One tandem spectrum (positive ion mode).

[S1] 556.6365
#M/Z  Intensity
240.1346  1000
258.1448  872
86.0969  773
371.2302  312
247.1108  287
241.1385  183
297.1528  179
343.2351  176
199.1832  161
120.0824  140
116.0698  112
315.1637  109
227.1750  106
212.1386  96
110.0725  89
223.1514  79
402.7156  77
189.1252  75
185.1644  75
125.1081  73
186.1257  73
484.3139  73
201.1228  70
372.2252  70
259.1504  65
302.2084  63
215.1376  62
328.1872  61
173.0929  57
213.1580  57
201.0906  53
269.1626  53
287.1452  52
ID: Low-mass fragments fit 173.0929 C7H13N2O3+, 125.1081 C7H13N2+, 86.0969 C5H12N+. Formula: undetermined. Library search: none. Retention 3.5 min.

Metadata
Organism or sample type: Acinonyx jubatus
MS platform: maXis
Sample: treatment: diet transition phase 1; extract: 50% methanol; material: feces; method: C18 UHPLC, maXis Q-TOF, positive mode
Dataset: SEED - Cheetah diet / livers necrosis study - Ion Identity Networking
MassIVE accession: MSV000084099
